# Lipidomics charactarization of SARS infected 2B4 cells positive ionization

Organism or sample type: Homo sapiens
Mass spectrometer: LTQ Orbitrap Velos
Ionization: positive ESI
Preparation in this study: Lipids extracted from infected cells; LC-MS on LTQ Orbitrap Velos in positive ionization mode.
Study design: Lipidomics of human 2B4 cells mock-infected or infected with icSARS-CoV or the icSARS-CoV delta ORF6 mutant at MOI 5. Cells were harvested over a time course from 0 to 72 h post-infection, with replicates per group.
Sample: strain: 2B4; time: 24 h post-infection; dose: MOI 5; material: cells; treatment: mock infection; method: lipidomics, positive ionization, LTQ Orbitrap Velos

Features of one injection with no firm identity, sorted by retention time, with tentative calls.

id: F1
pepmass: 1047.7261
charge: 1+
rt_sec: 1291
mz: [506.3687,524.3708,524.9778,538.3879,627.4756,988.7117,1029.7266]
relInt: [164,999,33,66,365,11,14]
Composition C52H109N2O14P2+; not identified further. This scan alone may not settle the call. Much of the strong signal is not assigned to this ion.

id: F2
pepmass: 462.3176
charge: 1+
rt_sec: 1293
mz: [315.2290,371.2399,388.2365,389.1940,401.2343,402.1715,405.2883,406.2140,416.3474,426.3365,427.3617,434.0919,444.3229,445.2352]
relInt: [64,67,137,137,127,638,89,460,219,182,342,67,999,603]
Ion formula probably C27H44NO5+. This scan alone may not settle the call. Much of the strong signal is not assigned to this ion.

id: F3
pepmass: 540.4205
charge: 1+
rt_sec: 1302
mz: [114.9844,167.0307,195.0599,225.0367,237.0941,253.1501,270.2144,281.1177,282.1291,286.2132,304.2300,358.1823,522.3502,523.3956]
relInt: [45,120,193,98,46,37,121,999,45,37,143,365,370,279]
Ion formula probably C31H58NO6+.

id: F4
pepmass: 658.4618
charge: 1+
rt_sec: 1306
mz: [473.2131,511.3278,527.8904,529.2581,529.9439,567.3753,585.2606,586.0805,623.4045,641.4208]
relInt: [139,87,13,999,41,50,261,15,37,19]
Composition C39H64NO7+; not identified further. This scan alone may not settle the call. Much of the strong signal is not assigned to this ion.

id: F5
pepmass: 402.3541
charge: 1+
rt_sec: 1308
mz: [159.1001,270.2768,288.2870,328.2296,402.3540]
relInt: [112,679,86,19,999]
Ion formula probably C23H48NO4+. Estimated probability 0.72.
Assigned peaks: m/z 402.3540 C23H48NO4+ precursor | m/z 288.2870 C17H38NO2+ | m/z 270.2768 C17H36NO+ | m/z 159.1001 C8H15O3+

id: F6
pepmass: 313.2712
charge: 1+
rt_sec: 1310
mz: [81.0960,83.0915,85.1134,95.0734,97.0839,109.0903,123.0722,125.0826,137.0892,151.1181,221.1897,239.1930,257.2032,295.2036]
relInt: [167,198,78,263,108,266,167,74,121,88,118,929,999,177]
Composition C19H37O3+; not identified further. This scan alone may not settle the call. Much of the strong signal is not assigned to this ion.

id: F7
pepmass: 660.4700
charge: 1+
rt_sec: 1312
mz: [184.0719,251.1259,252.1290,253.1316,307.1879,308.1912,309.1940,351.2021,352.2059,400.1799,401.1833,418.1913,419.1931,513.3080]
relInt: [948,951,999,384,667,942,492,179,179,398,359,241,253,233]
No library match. No formula scored well.

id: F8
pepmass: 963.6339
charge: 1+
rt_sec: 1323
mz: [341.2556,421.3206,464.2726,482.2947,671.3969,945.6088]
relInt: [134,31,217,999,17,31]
Ion formula probably C46H97N2O14P2+. This scan alone may not settle the call. Estimated probability 0.84.
Assigned peaks: m/z 464.2726 C22H43NO7P+ | m/z 341.2556 C22H33N2O+

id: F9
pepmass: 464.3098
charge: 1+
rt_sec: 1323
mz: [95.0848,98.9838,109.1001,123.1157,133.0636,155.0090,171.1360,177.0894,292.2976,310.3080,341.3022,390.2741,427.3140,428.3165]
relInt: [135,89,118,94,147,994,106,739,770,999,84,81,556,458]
Likely formula C23H46NO6P ([M+H]+, ion C23H47NO6P+). Estimated probability 0.73.
Assigned peaks: m/z 390.2741 C20H41NO4P+ | m/z 341.3022 C21H41O3+ | m/z 310.3080 C20H40NO+ | m/z 292.2976 C20H38N+ | m/z 177.0894 C11H13O2+ | m/z 171.1360 C10H19O2+ | m/z 155.0090 C3H8O5P+ | m/z 133.0636 C9H9O+ | m/z 123.1157 C9H15+ | m/z 109.1001 C8H13+ | m/z 98.9838 H4O4P+ | m/z 95.0848 C7H11+

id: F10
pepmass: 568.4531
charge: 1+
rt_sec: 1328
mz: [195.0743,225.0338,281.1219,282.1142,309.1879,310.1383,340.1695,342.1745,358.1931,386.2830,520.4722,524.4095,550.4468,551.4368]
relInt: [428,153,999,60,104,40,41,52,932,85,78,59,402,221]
Ion formula probably C33H62NO6+. This scan alone may not settle the call.

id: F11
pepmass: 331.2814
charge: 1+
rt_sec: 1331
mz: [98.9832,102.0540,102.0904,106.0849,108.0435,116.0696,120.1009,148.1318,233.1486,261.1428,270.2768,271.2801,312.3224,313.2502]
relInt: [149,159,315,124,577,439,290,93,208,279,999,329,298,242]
Ion formula probably C19H39O4+. This scan alone may not settle the call.

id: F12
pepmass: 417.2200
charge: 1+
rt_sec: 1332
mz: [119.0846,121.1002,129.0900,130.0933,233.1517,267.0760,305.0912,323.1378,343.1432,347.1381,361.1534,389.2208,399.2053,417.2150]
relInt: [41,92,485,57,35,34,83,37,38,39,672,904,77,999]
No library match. No formula scored well. Small ions: 129.0900 C7H13O2+, 121.1002 C9H13+.

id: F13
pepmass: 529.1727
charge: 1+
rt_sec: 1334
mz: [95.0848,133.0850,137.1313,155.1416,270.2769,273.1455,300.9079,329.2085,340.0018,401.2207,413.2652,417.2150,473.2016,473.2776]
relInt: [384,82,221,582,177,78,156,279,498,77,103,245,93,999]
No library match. No formula scored well. Small ions: 155.1416 C10H19O+, 137.1313 C10H17+, 133.0850 C6H13O3+, 95.0848 C7H11+.

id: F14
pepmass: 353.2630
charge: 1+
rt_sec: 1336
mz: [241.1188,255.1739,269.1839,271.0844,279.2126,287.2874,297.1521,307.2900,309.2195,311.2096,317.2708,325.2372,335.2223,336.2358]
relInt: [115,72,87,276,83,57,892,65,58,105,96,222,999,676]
Ion formula probably C19H38NaO4+. Another ion of the same compound would help confirm this.

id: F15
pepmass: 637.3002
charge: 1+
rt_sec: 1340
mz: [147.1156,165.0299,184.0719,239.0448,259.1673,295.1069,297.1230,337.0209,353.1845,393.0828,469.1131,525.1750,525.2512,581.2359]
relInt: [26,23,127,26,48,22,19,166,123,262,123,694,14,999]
Tentatively CC(C)(C)c1ccc(OP2(=O)OCC3(CO2)COP(=O)(Oc2ccc(C(C)(C)C)cc2C(C)(C)C)OC3)c(C(C)(C)C)c1 (C33H50O8P2, [M+H]+). This scan alone may not settle the call. Estimated probability 0.60.
Ranked candidates for C33H50O8P2 [M+H]+: CC(C)(C)c1ccc(OP2(=O)OCC3(CO2)COP(=O)(Oc2ccc(C(C)(C)C)cc2C(C)(C)C)OC3)c(C(C)(C)C)c1 0.60 | something else 0.40
Assigned peaks: m/z 581.2359 C29H43O8P2+ | m/z 525.1750 C25H35O8P2+ | m/z 469.1131 C21H27O8P2+ | m/z 393.0828 C15H23O8P2+ | m/z 353.1845 C19H30O4P+ | m/z 337.0209 C11H15O8P2+ | m/z 259.1673 C17H23O2+ | m/z 184.0719 C9H12O4+•
